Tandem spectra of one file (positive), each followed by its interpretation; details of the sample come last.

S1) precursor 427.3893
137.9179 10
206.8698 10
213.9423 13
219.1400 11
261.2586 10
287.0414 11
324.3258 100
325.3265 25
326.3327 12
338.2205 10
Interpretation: Ion formula probably C25H51N2O3+. RT 567 s.

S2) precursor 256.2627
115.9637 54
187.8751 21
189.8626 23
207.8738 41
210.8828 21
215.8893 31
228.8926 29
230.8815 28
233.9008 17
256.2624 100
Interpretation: Ion formula probably C16H34NO+. A better scan would help confirm this. Some main peaks are unassigned, so the spectrum may be mixed. RT 633 s.

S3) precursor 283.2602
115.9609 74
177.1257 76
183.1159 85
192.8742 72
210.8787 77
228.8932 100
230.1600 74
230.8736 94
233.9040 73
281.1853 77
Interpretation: Ion formula probably C18H35O2+. A better scan would help confirm this. Some main peaks are unassigned, so the spectrum may be mixed. RT 638 s.

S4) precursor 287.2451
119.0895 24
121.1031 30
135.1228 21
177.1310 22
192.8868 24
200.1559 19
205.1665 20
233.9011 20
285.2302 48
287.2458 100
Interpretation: No formula scored well. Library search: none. RT 825 s.

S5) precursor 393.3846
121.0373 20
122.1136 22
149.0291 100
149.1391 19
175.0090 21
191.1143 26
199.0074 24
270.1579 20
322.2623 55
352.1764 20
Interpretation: Fragments with one fitting formula: 149.1391 C5H17N4O+. No formula scored well. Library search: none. RT 834 s.

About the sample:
Species: Homo sapiens
Mass spectrometer: maXis
Method: aqueous extract, maXis
Run type: standard
Material: internal standard mix
Dataset: Human dataset
Accession: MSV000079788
